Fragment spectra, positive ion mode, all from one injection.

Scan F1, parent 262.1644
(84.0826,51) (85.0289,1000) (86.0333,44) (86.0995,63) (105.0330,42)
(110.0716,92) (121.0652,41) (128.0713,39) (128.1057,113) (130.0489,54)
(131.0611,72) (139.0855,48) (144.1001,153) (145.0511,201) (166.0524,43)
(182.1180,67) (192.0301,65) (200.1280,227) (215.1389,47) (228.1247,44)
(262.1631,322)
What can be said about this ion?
A weak lead: CAR 5:0;O, C12H23NO5, [M+H]+. Retention time: 26 s.
Assigned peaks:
- 262.1631: C12H24NO5+ precursor
- 228.1247: C11H18NO4+ (CH6O lost)
- 200.1280: C10H18NO3+ (C2H6O2 lost)
- 182.1180: C10H16NO2+ (C2H8O3 lost)
- 145.0511: C6H9O4+
- 130.0489: C5H8NO3+
- 128.1057: C7H14NO+
- 121.0652: C8H9O+
- 105.0330: C7H5O+
- 85.0289: C4H5O2+

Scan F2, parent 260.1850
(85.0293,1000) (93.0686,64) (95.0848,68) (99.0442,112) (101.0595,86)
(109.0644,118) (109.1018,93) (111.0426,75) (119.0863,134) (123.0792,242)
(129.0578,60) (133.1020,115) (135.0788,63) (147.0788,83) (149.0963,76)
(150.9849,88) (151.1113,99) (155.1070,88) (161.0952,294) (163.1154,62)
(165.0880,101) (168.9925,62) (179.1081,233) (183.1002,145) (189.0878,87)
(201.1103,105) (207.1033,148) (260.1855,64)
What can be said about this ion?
Tentative composition C13H26NO4+. Retention time: 190 s.
Assigned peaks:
- 260.1855: C13H26NO4+ precursor
- 183.1002: C10H15O3+ (C3H11NO lost)
- 179.1081: C11H15O2+ (C2H11NO2 lost)
- 161.0952: C11H13O+ (C2H13NO3 lost)
- 155.1070: C9H15O2+
- 151.1113: C10H15O+
- 149.0963: C10H13O+
- 133.1020: C10H13+
- 123.0792: C8H11O+
- 119.0863: C9H11+
- 109.1018: C8H13+
- 109.0644: C7H9O+
- 101.0595: C5H9O2+
- 99.0442: C5H7O2+
- 95.0848: C7H11+
- 93.0686: C7H9+
- 85.0293: C4H5O2+

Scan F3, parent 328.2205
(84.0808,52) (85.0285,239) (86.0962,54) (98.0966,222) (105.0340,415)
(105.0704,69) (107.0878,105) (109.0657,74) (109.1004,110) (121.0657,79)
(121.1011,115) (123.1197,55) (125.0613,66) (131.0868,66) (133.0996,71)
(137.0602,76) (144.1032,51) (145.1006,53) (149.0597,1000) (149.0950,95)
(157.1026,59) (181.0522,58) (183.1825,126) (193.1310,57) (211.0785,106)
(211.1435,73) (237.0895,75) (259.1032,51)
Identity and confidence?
C16H30N3O4+; most likely C16H29N3O4 as [M+H]+. No structure assigned. This scan alone may not settle the call. Retention time: 190 s.
Candidates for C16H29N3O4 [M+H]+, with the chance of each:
- 0.09 Ile-Pro-Val, CCC(C)C(N)C(=O)N1CCCC1C(=O)NC(C(=O)O)C(C)C
- 0.03 Leu-Pro-Val, CC(C)CC(N)C(=O)N1CCCC1C(=O)NC(C(=O)O)C(C)C
- 0.03 Diprotin B, CC(C)CC(NC(=O)C1CCCN1C(=O)C(N)C(C)C)C(=O)O
- 0.85 none of these
Assigned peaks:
- 211.1435: C11H19N2O2+
- 157.1026: C12H13+
- 149.0597: C9H9O2+
- 145.1006: C11H13+
- 144.1032: C7H14NO2+
- 137.0602: C8H9O2+
- 131.0868: C10H11+
- 125.0613: C7H9O2+
- 121.1011: C9H13+
- 121.0657: C8H9O+
- 109.1004: C8H13+
- 109.0657: C7H9O+
- 105.0704: C8H9+
- 105.0340: C7H5O+
- 98.0966: C6H12N+
- 86.0962: C5H12N+
- 85.0285: C4H5O2+
- 84.0808: C5H10N+

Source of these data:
Species: Homo sapiens
Instrument: maXis
Preparation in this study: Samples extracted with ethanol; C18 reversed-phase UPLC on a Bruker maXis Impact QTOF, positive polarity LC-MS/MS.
Run details: method: C18 RP-UPLC maXis Impact positive mode; material: feces; clinical group: healthy late preterm infant
